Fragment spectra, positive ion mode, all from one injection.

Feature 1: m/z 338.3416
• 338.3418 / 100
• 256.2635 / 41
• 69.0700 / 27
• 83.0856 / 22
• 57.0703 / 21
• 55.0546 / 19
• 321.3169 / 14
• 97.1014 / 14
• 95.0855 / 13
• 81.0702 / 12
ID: C22H44NO+; most likely C22H43NO as [M+H]+. No structure assigned. Observed at 0.8 min.
Annotated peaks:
- 55.0546: C4H7+
- 57.0703: C4H9+
- 69.0700: C5H9+
- 81.0702: C6H9+
- 83.0856: C6H11+
- 95.0855: C7H11+
- 97.1014: C7H13+
- 256.2635: C16H34NO+ (loss of C6H10)
- 338.3418: C22H44NO+ (precursor)

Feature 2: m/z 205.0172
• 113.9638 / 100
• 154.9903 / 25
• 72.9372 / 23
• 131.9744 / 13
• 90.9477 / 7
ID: Likely inorganic or metal-containing ion. Observed at 0.8 min.

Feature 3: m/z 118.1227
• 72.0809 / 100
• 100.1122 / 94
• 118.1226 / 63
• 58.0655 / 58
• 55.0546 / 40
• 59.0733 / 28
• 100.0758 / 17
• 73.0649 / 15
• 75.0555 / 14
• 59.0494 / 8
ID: Likely N,N-Diethylethanolamine, CCN(CC)CCO (C6H15NO, [M+H]+). Class: Organonitrogen compounds. Observed at 0.8 min.
Possible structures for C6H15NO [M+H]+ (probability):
- N,N-Diethylethanolamine, CCN(CC)CCO, p=0.78
- none of these, p=0.22
Annotated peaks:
- 55.0546: C4H7+ (loss of C2H9NO)
- 58.0655: C3H8N+ (loss of C3H8O)
- 59.0494: C3H7O+ (loss of C3H9N)
- 72.0809: C4H10N+ (loss of C2H6O)
- 73.0649: C4H9O+ (loss of C2H7N)
- 100.1122: C6H14N+ (loss of H2O)
- 118.1226: C6H16NO+ (precursor)

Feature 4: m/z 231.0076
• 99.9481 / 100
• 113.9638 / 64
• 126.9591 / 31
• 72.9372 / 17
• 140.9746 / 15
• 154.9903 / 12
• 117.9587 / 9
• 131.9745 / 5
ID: Likely inorganic or metal-containing ion. Observed at 0.7 min.

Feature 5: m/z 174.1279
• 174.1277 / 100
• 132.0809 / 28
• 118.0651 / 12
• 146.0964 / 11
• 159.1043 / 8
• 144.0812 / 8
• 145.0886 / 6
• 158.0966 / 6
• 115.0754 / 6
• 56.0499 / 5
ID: Likely 2,2,4-Trimethyl-1,2-dihydroquinoline, CC1=CC(C)(C)Nc2ccccc21 (C12H15N, [M+H]+). Observed at 0.8 min.
Possible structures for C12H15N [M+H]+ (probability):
- 2,2,4-Trimethyl-1,2-dihydroquinoline, CC1=CC(C)(C)Nc2ccccc21, p=0.80
- none of these, p=0.20
Annotated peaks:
- 56.0499: C3H6N+
- 118.0651: C8H8N+ (loss of C4H8)
- 132.0809: C9H10N+ (loss of C3H6)
- 144.0812: C10H10N+ (loss of C2H6)
- 145.0886: C10H11N+•
- 146.0964: C10H12N+ (loss of C2H4)
- 158.0966: C11H12N+ (loss of CH4)
- 159.1043: C11H13N+•
- 174.1277: C12H16N+ (precursor)

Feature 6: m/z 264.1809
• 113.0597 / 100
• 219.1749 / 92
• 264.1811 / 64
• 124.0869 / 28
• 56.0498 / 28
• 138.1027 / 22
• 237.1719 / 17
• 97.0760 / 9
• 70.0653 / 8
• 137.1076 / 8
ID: By mass alone: 138.1027 C7H12N3+, 137.1076 C8H13N2+, 124.0869 C6H10N3+, 97.0760 C5H9N2+, 70.0653 C4H8N+, 56.0498 C3H6N+. Observed at 0.7 min.

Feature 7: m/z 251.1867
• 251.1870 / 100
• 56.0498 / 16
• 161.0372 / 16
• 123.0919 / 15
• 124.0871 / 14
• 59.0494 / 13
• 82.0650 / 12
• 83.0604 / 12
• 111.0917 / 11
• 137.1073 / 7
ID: By mass alone: 137.1073 C8H13N2+, 124.0871 C6H10N3+, 123.0919 C7H11N2+, 111.0917 C6H11N2+, 83.0604 C4H7N2+, 82.0650 C5H8N+, 59.0494 C3H7O+, 56.0498 C3H6N+. Observed at 0.7 min.

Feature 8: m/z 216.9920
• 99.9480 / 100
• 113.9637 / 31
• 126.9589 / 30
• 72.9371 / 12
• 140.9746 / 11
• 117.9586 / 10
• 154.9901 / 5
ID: Likely inorganic or metal-containing ion. Observed at 0.7 min.

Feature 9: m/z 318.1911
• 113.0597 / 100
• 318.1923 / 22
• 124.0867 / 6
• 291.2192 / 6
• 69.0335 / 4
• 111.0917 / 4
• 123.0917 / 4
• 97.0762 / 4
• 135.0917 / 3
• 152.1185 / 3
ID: Tentative composition C15H28NO6+. A better scan would help confirm this. Observed at 0.7 min.
Annotated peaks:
- 69.0335: C4H5O+
- 113.0597: C6H9O2+
- 318.1923: C15H28NO6+ (precursor)

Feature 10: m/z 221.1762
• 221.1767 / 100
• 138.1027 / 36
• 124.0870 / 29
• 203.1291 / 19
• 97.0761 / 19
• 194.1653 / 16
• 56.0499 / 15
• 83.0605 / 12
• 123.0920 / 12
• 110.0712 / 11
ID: Tentative composition C12H21N4+. Observed at 0.8 min.
Annotated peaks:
- 56.0499: C3H6N+
- 83.0605: C4H7N2+
- 97.0761: C5H9N2+
- 110.0712: C5H8N3+
- 123.0920: C7H11N2+ (loss of C5H10N2)
- 124.0870: C6H10N3+ (loss of C6H11N)
- 138.1027: C7H12N3+ (loss of C5H9N)
- 194.1653: C11H20N3+ (loss of HCN)
- 221.1767: C12H21N4+ (precursor)

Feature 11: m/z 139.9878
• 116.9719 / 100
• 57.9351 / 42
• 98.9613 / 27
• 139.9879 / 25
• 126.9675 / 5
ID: Likely inorganic or metal-containing ion. Observed at 0.9 min.

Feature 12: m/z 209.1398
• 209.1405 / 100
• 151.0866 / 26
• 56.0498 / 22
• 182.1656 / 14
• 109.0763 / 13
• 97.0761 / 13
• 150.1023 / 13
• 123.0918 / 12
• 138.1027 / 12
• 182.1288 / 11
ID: Tentative composition C10H17N4O+. This ion alone may not settle the call. Observed at 0.7 min.
Annotated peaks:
- 56.0498: C3H6N+
- 97.0761: C5H9N2+
- 109.0763: C6H9N2+
- 123.0918: C7H11N2+ (loss of C3H6N2O)
- 138.1027: C7H12N3+ (loss of C3H5NO)
- 150.1023: C8H12N3+ (loss of C2H5NO)
- 151.0866: C8H11N2O+ (loss of C2H6N2)
- 182.1288: C9H16N3O+ (loss of HCN)
- 209.1405: C10H17N4O+ (precursor)

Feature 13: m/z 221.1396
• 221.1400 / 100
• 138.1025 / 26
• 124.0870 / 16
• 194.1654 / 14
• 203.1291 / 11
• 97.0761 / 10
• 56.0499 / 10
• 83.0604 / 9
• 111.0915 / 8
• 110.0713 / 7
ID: Neutral losses: H2O to 203.1291. By mass alone: 138.1025 C7H12N3+, 124.0870 C6H10N3+, 111.0915 C6H11N2+, 110.0713 C5H8N3+, 97.0761 C5H9N2+, 83.0604 C4H7N2+, 56.0499 C3H6N+. Observed at 0.8 min.

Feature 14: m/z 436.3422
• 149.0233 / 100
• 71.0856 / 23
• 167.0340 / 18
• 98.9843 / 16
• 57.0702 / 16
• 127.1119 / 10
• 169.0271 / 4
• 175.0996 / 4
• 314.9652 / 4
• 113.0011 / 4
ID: C26H46NO4+; most likely C26H42O4 as [M+NH4]+. No structure assigned. Class: Benzene and substituted derivatives. Observed at 0.7 min.
Possible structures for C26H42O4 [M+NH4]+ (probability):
- Dinonyl phthalate, CCCCCCCCCOC(=O)c1ccccc1C(=O)OCCCCCCCCC, p=0.11
- Octyl decyl phthalate, CCCCCCCCCCOC(=O)c1ccccc1C(=O)OCCCCCCCC, p=0.05
- 1-O-heptyl 2-O-undecyl benzene-1,2-dicarboxylate, CCCCCCCCCCCOC(=O)c1ccccc1C(=O)OCCCCCCC, p=0.04
- bis(2-ethylheptyl) benzene-1,2-dicarboxylate, CCCCCC(CC)COC(=O)c1ccccc1C(=O)OCC(CC)CCCCC, p=0.03
- none of these, p=0.77
Annotated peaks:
- 57.0702: C4H9+
- 71.0856: C5H11+
- 127.1119: C8H15O+
- 149.0233: C8H5O3+
- 167.0340: C8H7O4+

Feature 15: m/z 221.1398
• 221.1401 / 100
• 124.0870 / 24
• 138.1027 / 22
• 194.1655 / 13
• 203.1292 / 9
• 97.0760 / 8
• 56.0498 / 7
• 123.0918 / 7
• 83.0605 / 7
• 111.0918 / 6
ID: Tentative composition C11H17N4O+. This ion alone may not settle the call. Observed at 0.7 min.
Annotated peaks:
- 56.0498: C3H6N+
- 83.0605: C4H7N2+
- 97.0760: C5H9N2+
- 111.0918: C6H11N2+
- 123.0918: C7H11N2+ (loss of C4H6N2O)
- 124.0870: C6H10N3+ (loss of C5H7NO)
- 138.1027: C7H12N3+ (loss of C4H5NO)
- 203.1292: C11H15N4+ (loss of H2O)
- 221.1401: C11H17N4O+ (precursor)

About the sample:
Acquired on: Q Exactive
Method: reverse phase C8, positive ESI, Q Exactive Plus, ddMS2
Run type: blank
Dataset: Mice GIMap Large-Intestine Positive
MassIVE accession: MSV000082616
